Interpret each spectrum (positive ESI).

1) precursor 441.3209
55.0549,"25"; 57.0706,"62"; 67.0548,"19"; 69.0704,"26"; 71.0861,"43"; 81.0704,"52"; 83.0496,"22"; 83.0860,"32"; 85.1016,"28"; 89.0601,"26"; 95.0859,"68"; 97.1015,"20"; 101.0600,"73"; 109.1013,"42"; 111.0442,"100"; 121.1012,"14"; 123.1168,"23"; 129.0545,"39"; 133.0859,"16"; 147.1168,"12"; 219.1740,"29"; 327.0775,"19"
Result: Best ion formula, uncertain: C25H45O6+. Observed at 3426 s.
Peaks: 219.1740 = C15H23O+; 147.1168 = C11H15+; 129.0545 = C6H9O3+; 123.1168 = C9H15+; 121.1012 = C9H13+; 111.0442 = C6H7O2+; 109.1013 = C8H13+; 101.0600 = C5H9O2+; 97.1015 = C7H13+; 95.0859 = C7H11+; 85.1016 = C6H13+; 83.0860 = C6H11+; 83.0496 = C5H7O+; 81.0704 = C6H9+; 71.0861 = C5H11+; 69.0704 = C5H9+; 67.0548 = C5H7+; 57.0706 = C4H9+; 55.0549 = C4H7+

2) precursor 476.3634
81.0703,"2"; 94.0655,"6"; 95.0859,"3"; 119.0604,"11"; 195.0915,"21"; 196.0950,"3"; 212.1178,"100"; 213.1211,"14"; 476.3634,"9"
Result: Best ion formula, uncertain: C31H46N3O+. Observed at 3428 s.
Peaks: 476.3634 = C31H46N3O+ precursor; 212.1178 = C13H14N3+; 195.0915 = C13H11N2+; 119.0604 = C7H7N2+; 94.0655 = C6H8N+

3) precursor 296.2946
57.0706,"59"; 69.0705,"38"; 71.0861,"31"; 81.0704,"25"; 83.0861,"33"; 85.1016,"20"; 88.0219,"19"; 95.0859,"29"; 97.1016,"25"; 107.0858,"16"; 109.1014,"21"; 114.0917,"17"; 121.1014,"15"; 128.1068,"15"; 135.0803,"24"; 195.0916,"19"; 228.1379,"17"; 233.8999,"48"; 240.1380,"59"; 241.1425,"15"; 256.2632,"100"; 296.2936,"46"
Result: Tentatively the lipid FA 19:1 amide (C19H37NO, [M+H]+). Observed at 3425 s.
Peaks: 296.2936 = C19H38NO+ precursor; 256.2632 = C16H34NO+; 128.1068 = C7H14NO+; 121.1014 = C9H13+; 114.0917 = C6H12NO+; 109.1014 = C8H13+; 107.0858 = C8H11+; 97.1016 = C7H13+; 95.0859 = C7H11+; 85.1016 = C6H13+; 83.0861 = C6H11+; 81.0704 = C6H9+; 71.0861 = C5H11+; 69.0705 = C5H9+; 57.0706 = C4H9+

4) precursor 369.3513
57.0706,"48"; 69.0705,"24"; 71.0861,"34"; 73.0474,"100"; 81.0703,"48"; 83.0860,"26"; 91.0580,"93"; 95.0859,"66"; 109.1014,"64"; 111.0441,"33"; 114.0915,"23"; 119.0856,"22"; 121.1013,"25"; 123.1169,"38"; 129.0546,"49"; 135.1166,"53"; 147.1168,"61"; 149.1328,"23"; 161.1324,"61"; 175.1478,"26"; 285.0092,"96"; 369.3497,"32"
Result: The ion is C27H45+. Class: Steroids and steroid derivatives. Observed at 3425 s.
Peaks: 369.3497 = C27H45+ precursor; 175.1478 = C13H19+; 161.1324 = C12H17+; 149.1328 = C11H17+; 147.1168 = C11H15+; 135.1166 = C10H15+; 123.1169 = C9H15+; 121.1013 = C9H13+; 119.0856 = C9H11+; 109.1014 = C8H13+; 95.0859 = C7H11+; 83.0860 = C6H11+; 81.0703 = C6H9+; 71.0861 = C5H11+; 69.0705 = C5H9+; 57.0706 = C4H9+

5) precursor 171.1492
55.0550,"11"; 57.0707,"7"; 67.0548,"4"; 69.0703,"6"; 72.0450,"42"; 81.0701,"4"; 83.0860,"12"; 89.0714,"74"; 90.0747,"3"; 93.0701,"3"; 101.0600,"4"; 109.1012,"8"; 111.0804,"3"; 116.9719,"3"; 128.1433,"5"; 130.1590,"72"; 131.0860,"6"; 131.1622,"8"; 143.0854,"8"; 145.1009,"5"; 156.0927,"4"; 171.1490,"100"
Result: Tentatively 3-Cyclohexyl-1,1-dimethylurea, CN(C)C(=O)NC1CCCCC1 (C9H18N2O, [M+H]+). Observed at 3429 s.
Possible structures for C9H18N2O [M+H]+ (probability): 3-Cyclohexyl-1,1-dimethylurea, CN(C)C(=O)NC1CCCCC1: 0.51; none of these: 0.49
Peaks: 171.1490 = C9H19N2O+ precursor; 128.1433 = C8H18N+; 111.0804 = C7H11O+; 109.1012 = C8H13+; 93.0701 = C7H9+; 89.0714 = C3H9N2O+; 83.0860 = C6H11+; 81.0701 = C6H9+; 72.0450 = C3H6NO+; 69.0703 = C5H9+; 67.0548 = C5H7+; 57.0707 = C4H9+; 55.0550 = C4H7+

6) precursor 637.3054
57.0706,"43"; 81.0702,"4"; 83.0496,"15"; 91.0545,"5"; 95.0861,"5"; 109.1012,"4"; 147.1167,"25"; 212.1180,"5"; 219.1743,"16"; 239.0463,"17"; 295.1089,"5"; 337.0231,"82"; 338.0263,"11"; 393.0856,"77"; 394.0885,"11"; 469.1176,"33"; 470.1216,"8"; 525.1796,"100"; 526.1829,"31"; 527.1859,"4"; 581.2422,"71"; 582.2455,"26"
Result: Best ion formula, uncertain: C33H51O8P2+. Observed at 3431 s.
Possible structures for C33H50O8P2 [M+H]+ (probability): CC(C)(C)c1ccc(OP2(=O)OCC3(CO2)COP(=O)(Oc2ccc(C(C)(C)C)cc2C(C)(C)C)OC3)c(C(C)(C)C)c1: 0.34; none of these: 0.66
Peaks: 581.2422 = C29H43O8P2+; 525.1796 = C25H35O8P2+; 469.1176 = C21H27O8P2+; 393.0856 = C15H23O8P2+; 337.0231 = C11H15O8P2+; 295.1089 = C15H20O4P+; 239.0463 = C11H12O4P+; 219.1743 = C15H23O+; 147.1167 = C11H15+; 109.1012 = C8H13+; 95.0861 = C7H11+; 91.0545 = C7H7+; 83.0496 = C5H7O+; 81.0702 = C6H9+; 57.0706 = C4H9+

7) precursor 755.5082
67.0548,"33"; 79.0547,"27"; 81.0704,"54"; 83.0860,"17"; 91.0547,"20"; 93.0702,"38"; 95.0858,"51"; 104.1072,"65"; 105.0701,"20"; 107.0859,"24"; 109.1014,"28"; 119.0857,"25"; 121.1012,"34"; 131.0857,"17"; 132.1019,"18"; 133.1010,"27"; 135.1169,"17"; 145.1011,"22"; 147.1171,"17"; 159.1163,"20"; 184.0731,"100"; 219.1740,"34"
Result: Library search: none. No formula scored well. Small ions: 147.1171 C11H15+, 145.1011 C11H13+, 135.1169 C10H15+, 133.1010 C10H13+, 132.1019 C6H14NO2+, 131.0857 C10H11+, 121.1012 C9H13+, 119.0857 C9H11+, 109.1014 C8H13+, 107.0859 C8H11+, 105.0701 C8H9+, 104.1072 C5H14NO+, 95.0858 C7H11+, 93.0702 C7H9+, 91.0547 C7H7+, 83.0860 C6H11+, 81.0704 C6H9+, 79.0547 C6H7+. Often a marker: 104.1072 (choline), 91.0547 (benzyl or tropylium); isomers are possible. Observed at 3426 s.

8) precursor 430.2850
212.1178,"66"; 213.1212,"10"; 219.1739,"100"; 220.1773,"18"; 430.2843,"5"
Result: Best ion formula, uncertain: C28H36N3O+. Observed at 3432 s.
Possible structures for C28H35N3O [M+H]+ (probability): CC(C)(C)c1cc(CNC(=Nc2ccccc2)Nc2ccccc2)cc(C(C)(C)C)c1O (in silico): 0.13; none of these: 0.87
Peaks: 430.2843 = C28H36N3O+ precursor; 219.1739 = C15H23O+; 212.1178 = C13H14N3+

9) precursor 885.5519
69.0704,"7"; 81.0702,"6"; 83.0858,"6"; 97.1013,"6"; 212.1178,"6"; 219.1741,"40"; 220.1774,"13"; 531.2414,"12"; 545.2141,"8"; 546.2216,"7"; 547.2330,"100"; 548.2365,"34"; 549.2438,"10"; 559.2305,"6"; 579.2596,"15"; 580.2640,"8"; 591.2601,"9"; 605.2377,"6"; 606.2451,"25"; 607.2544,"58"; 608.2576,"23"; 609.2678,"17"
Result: Tentatively Pheophytin-b, C=Cc1c(C)c2cc3nc(c4c5[nH]c(cc6nc(cc1[nH]2)C(C=O)=C6CC)c(C)c5C(=O)C4C(=O)OC)C(CCC(=O)OCC=C(C)CCCC(C)CCCC(C)CCCC(C)C)C3C or a related isomer (C55H72N4O6, [M+H]+). Class: Tetrapyrroles and derivatives. Observed at 3428 s.
Possible structures for C55H72N4O6 [M+H]+ (probability): Pheophytin-b, C=Cc1c(C)c2cc3nc(c4c5[nH]c(cc6nc(cc1[nH]2)C(C=O)=C6CC)c(C)c5C(=O)C4C(=O)OC)C(CCC(=O)OCC=C(C)CCCC(C)CCCC(C)CCCC(C)C)C3C: 0.51; C=CC1=C(C)C2=NC1=CC1=NC(=CC3=NC4=C(C5=NC(=C2)C(C)C5CCC(=O)OCC=C(C)CCCC(C)CCCC(C)CCCC(C)C)C(O)(C(=O)OC)C(=O)C4=C3C)C(CC)=C1C: 0.04; none of these: 0.45
Peaks: 607.2544 = C35H35N4O6+; 591.2601 = C35H35N4O5+; 579.2596 = C34H35N4O5+; 547.2330 = C33H31N4O4+; 531.2414 = C35H33NO4+•; 219.1741 = C15H23O+; 212.1178 = C13H14N3+; 97.1013 = C7H13+; 83.0858 = C6H11+; 81.0702 = C6H9+; 69.0704 = C5H9+

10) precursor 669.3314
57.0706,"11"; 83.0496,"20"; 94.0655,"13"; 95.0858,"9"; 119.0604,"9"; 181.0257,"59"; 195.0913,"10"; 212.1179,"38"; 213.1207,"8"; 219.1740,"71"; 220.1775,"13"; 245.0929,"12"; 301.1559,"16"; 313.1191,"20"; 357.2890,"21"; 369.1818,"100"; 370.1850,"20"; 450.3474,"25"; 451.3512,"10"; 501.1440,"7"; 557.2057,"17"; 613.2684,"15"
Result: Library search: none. No formula scored well. Losses from the precursor: C4H8 to 613.2684. Small ions: 119.0604 C7H7N2+, 95.0858 C7H11+, 94.0655 C6H8N+, 83.0496 C5H7O+. Observed at 3431 s.

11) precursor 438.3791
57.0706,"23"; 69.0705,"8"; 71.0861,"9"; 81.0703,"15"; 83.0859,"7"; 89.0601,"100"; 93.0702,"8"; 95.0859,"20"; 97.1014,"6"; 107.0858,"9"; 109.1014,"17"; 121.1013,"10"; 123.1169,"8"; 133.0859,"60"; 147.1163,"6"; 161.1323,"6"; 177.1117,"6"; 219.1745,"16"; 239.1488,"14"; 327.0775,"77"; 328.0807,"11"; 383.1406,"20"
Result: C23H52NO6+; most likely C23H48O6 as [M+NH4]+. No structure assigned. Observed at 3428 s.
Possible structures for C23H48O6 [M+NH4]+ (probability): 2-[2-[2-[2-(2-tridecoxyethoxy)ethoxy]ethoxy]ethoxy]ethanol, CCCCCCCCCCCCCOCCOCCOCCOCCOCCO: 0.07; CCCCCCCCCCCC(C)OCCOCCOCCOCCOCCO (in silico): 0.03; none of these: 0.90
Peaks: 239.1488 = C10H23O6+; 219.1745 = C15H23O+; 161.1323 = C12H17+; 147.1163 = C11H15+; 123.1169 = C9H15+; 121.1013 = C9H13+; 109.1014 = C8H13+; 107.0858 = C8H11+; 97.1014 = C7H13+; 95.0859 = C7H11+; 93.0702 = C7H9+; 83.0859 = C6H11+; 81.0703 = C6H9+; 71.0861 = C5H11+; 69.0705 = C5H9+; 57.0706 = C4H9+

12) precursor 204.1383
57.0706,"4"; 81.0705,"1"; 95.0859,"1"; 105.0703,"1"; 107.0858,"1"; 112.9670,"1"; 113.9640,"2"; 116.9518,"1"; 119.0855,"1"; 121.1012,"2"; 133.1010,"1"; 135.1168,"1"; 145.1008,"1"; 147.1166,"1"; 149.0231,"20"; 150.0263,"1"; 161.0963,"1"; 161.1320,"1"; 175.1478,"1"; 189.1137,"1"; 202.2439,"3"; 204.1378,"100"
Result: Best ion formula, uncertain: C13H18NO+. Observed at 3430 s.

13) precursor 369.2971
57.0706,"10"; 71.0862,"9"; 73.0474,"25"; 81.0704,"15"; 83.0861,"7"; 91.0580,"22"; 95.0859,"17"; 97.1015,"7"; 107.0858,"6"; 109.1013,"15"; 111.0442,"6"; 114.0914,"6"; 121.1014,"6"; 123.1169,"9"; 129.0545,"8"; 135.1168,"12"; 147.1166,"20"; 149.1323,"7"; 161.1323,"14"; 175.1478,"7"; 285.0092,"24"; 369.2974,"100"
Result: C20H42NaO4+; most likely C20H42O4 as [M+Na]+. No structure assigned. Class: Organooxygen compounds. Another ion of the same compound would help confirm this. Observed at 3428 s.
Peaks: 369.2974 = C20H42NaO4+ precursor; 175.1478 = C13H19+; 161.1323 = C12H17+; 149.1323 = C11H17+; 147.1166 = C11H15+; 135.1168 = C10H15+; 123.1169 = C9H15+; 121.1014 = C9H13+; 109.1013 = C8H13+; 107.0858 = C8H11+; 97.1015 = C7H13+; 95.0859 = C7H11+; 83.0861 = C6H11+; 81.0704 = C6H9+; 71.0862 = C5H11+; 57.0706 = C4H9+

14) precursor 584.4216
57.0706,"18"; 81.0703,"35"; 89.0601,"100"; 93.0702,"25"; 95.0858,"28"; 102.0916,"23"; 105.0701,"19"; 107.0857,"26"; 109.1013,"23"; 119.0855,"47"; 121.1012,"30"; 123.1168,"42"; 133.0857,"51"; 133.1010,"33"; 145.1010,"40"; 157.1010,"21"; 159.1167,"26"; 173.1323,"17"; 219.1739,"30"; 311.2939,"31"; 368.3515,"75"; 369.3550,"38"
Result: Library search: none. No formula scored well. Small ions: 173.1323 C13H17+, 159.1167 C12H15+, 157.1010 C12H13+, 145.1010 C11H13+, 133.1010 C10H13+, 133.0857 C6H13O3+, 123.1168 C9H15+, 121.1012 C9H13+, 119.0855 C9H11+, 109.1013 C8H13+, 107.0857 C8H11+, 105.0701 C8H9+, 102.0916 C5H12NO+, 95.0858 C7H11+, 93.0702 C7H9+, 89.0601 C4H9O2+, 81.0703 C6H9+. Often a marker: 133.0857 (polyethylene glycol unit), 89.0601 (polyethylene glycol unit); isomers are possible. Observed at 3424 s.

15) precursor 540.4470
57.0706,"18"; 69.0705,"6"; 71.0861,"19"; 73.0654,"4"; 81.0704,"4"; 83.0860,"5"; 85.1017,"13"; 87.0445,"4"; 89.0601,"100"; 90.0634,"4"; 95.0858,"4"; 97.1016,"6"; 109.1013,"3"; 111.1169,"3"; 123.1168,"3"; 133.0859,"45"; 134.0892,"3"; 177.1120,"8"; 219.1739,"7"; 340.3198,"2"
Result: C28H62NO8+; most likely C28H58O8 as [M+NH4]+. No structure assigned. Class: Organooxygen compounds. Observed at 3426 s.
Possible structures for C28H58O8 [M+NH4]+ (probability): CCCCCCCCCCCCCCOCCOCCOCCOCCOCCOCCOCCO: 0.20; CCCCCCCCCCCCC(C)OCCOCCOCCOCCOCCOCCOCCO (in silico): 0.08; none of these: 0.72
Peaks: 219.1739 = C15H23O+; 97.1016 = C7H13+; 95.0858 = C7H11+; 85.1017 = C6H13+; 83.0860 = C6H11+; 81.0704 = C6H9+; 73.0654 = C4H9O+; 71.0861 = C5H11+; 69.0705 = C5H9+; 57.0706 = C4H9+

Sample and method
Organism: Nelumbo nucifera
MS platform: Q Exactive
Study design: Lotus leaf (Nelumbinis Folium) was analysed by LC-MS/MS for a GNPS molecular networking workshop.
Method: Q Exactive
Material: leaf
Project: Workshop molecular network
MassIVE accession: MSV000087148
